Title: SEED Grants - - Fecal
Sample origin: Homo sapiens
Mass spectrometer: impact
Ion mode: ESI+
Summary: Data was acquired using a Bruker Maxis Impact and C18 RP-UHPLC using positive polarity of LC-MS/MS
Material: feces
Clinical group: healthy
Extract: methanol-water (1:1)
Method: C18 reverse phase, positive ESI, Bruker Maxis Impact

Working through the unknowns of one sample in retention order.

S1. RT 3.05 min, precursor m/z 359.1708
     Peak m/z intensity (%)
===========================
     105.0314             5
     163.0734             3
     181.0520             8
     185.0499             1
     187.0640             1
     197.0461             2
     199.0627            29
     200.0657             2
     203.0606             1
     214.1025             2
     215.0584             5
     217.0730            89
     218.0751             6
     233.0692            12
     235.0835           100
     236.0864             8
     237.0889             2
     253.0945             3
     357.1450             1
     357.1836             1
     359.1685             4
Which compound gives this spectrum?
Tentative formulas, best first: C18H23N4O4+ (90% of fragment height).

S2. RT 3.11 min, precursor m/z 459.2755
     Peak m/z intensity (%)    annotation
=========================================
      89.0589           100 C4H9O2+ (*CCOCCO)
      99.0436             8     C5H7O2+
     123.0802             7     C8H11O+
     133.0851            86 C6H13O3+ (*CCOCCOCCO)
     137.0597            10     C8H9O2+
     151.0759             7    C9H11O2+
     167.0676            12
     177.0053             9     C5H5O7+
     177.1094            18
     181.0516            11     C9H9O4+
     187.0802             8
     215.0601             9
     217.0778             9
     219.1016            10   C13H15O3+
     227.1235            12
     233.0716            15
     249.1110            41   C14H17O4+
     251.1235             8
     253.1056            15
     253.1380            38
     254.1444             8
     255.1199            11
     273.0679             9
     320.0985            17
     439.2477             7
     456.2741             9
     457.1971            11
     457.2407            28
What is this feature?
Likely decaethylene glycol, OCCOCCOCCOCCOCCOCCOCCOCCOCCOCCO (C20H42O11, [M+H]+). This scan alone may not settle the call.
Candidates for C20H42O11 [M+H]+, with the chance of each: decaethylene glycol, OCCOCCOCCOCCOCCOCCOCCOCCOCCOCCO (75%) | not listed (25%)

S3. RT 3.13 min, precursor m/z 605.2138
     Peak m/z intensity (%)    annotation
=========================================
     167.0694             2
     187.0753             1
     219.0983             1 C11H16NaO3+
     249.1107            15
     250.1128             4
     251.1170             2
     265.1397             1 C13H22NaO4+
     291.1179             6
     292.1216             1
     293.1297             1
     320.1001             2
     323.1432             2
     337.0996             2   C9H21O13+
     347.1507             1
     363.1205             1 C20H20NaO5+
     365.1341             3 C20H22NaO5+
     397.1222             1 C20H22NaO7+
     415.1324             1 C20H24NaO8+ loss of C8H14O5
     445.1780             1
     477.1367             1
     495.1481             4
     496.1543             1
     521.1793             1
     521.6834             1
     590.1907             1
     602.2078             2
     602.7081             1
     605.2142           100
What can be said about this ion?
Tentatively COc1cc(C2c3c(cc(OC)c(OC)c3O)CC(CO)C2COC2OC(CO)C(O)C(O)C2O)cc(OC)c1O or a related isomer (C28H38O13, [M+Na]+).
Candidates for C28H38O13 [M+Na]+, with the chance of each: Lyoniresinol 9'-glucoside, COc1cc(C2c3c(cc(OC)c(O)c3OC)CC(CO)C2COC2OC(CO)C(O)C(O)C2O)cc(OC)c1O (30%) | Lyoniresinol 9-glucoside, COc1cc(C2c3c(cc(OC)c(O)c3OC)CC(COC3OC(CO)C(O)C(O)C3O)C2CO)cc(OC)c1O (13%) | COc1cc(C2c3c(cc(OC)c(OC)c3O)CC(CO)C2COC2OC(CO)C(O)C(O)C2O)cc(OC)c1O (8%) | COc1cc(C2c3cc(OC)c(OC4OC(CO)C(O)C(O)C4O)c(OC)c3CC(CO)C2CO)cc(OC)c1O (8%) | not listed (41%)

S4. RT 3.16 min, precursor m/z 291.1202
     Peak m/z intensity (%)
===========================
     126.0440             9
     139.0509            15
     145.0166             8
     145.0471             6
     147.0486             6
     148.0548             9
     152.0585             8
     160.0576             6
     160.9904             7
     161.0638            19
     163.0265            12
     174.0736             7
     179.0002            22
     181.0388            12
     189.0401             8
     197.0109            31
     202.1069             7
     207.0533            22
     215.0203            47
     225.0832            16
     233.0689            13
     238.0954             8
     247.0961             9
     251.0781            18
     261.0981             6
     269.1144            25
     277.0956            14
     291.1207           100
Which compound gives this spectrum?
Ion formula probably C14H20NaO5+. This scan alone may not settle the call. Much of the strong signal is not assigned to this ion.

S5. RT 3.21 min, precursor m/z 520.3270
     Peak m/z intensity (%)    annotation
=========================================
      87.0432             5     C4H7O2+
      89.0588            82 C4H9O2+ (*CCOCCO)
      90.0624             4
     131.0699             3
     133.0849           100 C6H13O3+ (*CCOCCOCCO)
     134.0886             8
     175.0956             4
     177.1109            36 C8H17O4+ (*CCOCCOCCOCCO)
     178.1143             3
     221.1354             7     C17H17+
     251.1246             4
     265.1047             2
     265.1404             3
     267.1547             7
     275.0861             2
     277.1002             3
     279.1188             4
     281.1316             3
     291.1160             7
     293.1331             3
     295.1160             2
     295.1482             7
     307.1498             3
     323.1428             4
     337.1040             6
     503.3005            16
     504.3031             3
     520.3258             3
What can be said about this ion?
Likely undecaethylene glycol, OCCOCCOCCOCCOCCOCCOCCOCCOCCOCCOCCO (C22H46O12, [M+NH4]+). Class: Organooxygen compounds. This scan alone may not settle the call.
Candidates for C22H46O12 [M+NH4]+, with the chance of each: undecaethylene glycol, OCCOCCOCCOCCOCCOCCOCCOCCOCCOCCOCCO (83%) | not listed (17%)

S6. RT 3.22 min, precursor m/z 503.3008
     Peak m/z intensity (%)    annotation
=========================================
      89.0593            89 C4H9O2+ (*CCOCCO)
     133.0845           100 C6H13O3+ (*CCOCCOCCO)
     137.0582            10     C8H9O2+
     151.0375            11     C8H7O3+
     167.0697            12    C9H11O3+
     177.1113            32 C8H17O4+ (*CCOCCOCCOCCO)
     181.0475            16
     233.0701            10
     247.0850            14
     251.1265            19   C14H19O4+
     257.0997            12
     261.1074            16
     265.0789            12
     265.1009            17
     265.1407            30
     267.1540            14
     275.0855            16
     277.1012            13
     279.1178            16
     285.1010            10
     291.1175            18
     293.0867            11
     293.1316            12
     305.1475            11
     307.1476            13
     311.1199            10
     501.2204            12
     501.2545            11
Identity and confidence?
Likely undecaethylene glycol, OCCOCCOCCOCCOCCOCCOCCOCCOCCOCCOCCO (C22H46O12, [M+H]+). Class: Organooxygen compounds. This scan alone may not settle the call.
Candidates for C22H46O12 [M+H]+, with the chance of each: undecaethylene glycol, OCCOCCOCCOCCOCCOCCOCCOCCOCCOCCOCCO (79%) | not listed (21%)

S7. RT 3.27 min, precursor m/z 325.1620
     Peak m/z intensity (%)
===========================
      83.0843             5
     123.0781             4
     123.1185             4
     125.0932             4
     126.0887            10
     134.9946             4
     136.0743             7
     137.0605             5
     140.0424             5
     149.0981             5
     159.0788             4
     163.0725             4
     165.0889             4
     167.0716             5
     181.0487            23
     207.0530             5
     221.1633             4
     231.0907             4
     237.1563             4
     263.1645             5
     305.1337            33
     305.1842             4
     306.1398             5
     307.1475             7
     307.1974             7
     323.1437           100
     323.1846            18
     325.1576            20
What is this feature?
Ion formula probably C15H26NaO6+. This ion alone may not settle the call.

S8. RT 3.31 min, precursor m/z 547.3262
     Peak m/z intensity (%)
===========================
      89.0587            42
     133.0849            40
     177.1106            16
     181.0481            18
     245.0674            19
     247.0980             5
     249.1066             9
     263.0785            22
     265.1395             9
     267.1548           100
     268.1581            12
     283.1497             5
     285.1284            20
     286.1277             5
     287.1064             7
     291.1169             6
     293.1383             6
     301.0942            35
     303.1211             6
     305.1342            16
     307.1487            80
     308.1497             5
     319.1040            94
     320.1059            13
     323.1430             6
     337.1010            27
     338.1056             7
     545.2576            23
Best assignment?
Ion formula probably C28H51O8S+. This spectrum alone may not be enough to confirm it. Much of the strong signal is not assigned to this ion.

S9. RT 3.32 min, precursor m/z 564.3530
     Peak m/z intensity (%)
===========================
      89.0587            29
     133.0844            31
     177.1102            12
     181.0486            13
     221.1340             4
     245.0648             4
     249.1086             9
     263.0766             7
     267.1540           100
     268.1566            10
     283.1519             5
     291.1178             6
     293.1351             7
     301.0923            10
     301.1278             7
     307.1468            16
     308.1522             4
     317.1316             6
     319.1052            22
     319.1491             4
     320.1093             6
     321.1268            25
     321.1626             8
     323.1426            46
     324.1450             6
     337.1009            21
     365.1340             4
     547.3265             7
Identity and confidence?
Ion formula probably C24H54NO13+.

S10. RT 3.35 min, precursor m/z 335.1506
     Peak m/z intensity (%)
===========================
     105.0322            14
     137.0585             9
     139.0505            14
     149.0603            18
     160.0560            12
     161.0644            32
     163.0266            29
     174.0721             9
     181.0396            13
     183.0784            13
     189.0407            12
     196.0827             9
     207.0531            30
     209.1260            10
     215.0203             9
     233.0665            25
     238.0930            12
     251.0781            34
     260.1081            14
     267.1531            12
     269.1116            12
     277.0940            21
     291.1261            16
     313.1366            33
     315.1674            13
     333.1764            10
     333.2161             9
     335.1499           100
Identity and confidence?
Likely calcium adduct ion: CaC15H25N3O3+.

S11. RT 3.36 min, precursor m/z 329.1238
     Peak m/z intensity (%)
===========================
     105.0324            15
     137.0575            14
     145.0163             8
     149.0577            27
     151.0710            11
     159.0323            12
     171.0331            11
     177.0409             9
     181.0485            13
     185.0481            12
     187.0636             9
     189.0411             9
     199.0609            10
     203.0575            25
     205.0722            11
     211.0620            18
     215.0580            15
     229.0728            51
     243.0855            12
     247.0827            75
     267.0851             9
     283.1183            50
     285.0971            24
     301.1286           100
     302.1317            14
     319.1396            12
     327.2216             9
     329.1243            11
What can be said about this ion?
Likely metal adduct ion.

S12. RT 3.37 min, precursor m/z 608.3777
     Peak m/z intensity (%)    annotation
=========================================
      87.0427             5     C4H7O2+
      89.0586            59 C4H9O2+ (*CCOCCO)
      90.0618             3
     117.0907             2
     131.0677             5
     133.0846           100 C6H13O3+ (*CCOCCOCCO)
     134.0880             8
     175.0952             4    C8H15O4+
     177.1108            42 C8H17O4+ (*CCOCCOCCOCCO)
     178.1143             5
     221.1364            11 C10H21O5+ (*CCOCCOCCOCCOCCO)
     265.1636             4
     267.1546            78
     268.1574             9
     291.1205             2
     293.1332             2
     309.1861             3
     363.1368             4
     365.1332            11  C11H25O13+
     365.1888             4
     366.1357             2
     367.1694             6
     367.2042             5
     419.1327             2
     563.1749             4
     591.3505            24
     592.3541             7
     608.3779             8
Identity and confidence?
Likely HO-PEG13-OH, OCCOCCOCCOCCOCCOCCOCCOCCOCCOCCOCCOCCOCCO (C26H54O14, [M+NH4]+). Class: Organooxygen compounds.
Candidates for C26H54O14 [M+NH4]+, with the chance of each: HO-PEG13-OH, OCCOCCOCCOCCOCCOCCOCCOCCOCCOCCOCCOCCOCCO (72%) | not listed (28%)

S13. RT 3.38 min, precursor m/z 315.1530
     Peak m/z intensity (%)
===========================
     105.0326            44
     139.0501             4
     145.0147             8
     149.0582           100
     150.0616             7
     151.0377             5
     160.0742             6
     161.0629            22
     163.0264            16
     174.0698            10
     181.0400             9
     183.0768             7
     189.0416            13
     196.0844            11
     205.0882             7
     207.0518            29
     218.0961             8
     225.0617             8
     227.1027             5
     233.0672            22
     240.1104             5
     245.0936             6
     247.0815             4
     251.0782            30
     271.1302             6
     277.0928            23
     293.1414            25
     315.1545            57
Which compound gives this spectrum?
Ion formula probably C17H24NaO4+.

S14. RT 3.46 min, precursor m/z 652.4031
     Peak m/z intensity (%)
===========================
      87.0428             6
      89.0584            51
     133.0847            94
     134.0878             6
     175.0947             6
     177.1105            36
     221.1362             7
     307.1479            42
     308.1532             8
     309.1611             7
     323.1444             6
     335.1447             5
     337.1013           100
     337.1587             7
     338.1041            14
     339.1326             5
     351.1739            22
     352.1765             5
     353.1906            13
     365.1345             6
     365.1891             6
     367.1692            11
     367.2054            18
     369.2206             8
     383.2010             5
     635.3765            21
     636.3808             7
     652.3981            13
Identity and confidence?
Precursor loses NH3 to 635.3765. Small ions: 89.0584 C4H9O2+, 87.0428 C4H7O2+.

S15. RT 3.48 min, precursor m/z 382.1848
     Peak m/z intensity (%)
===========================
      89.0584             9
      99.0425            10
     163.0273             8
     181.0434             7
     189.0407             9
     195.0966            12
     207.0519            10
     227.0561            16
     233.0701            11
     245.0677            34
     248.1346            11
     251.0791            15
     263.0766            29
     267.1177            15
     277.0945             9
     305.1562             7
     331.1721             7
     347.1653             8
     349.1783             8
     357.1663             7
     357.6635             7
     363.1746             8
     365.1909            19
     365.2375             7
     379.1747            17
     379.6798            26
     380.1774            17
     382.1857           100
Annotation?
Small ions: 89.0584 C4H9O2+.
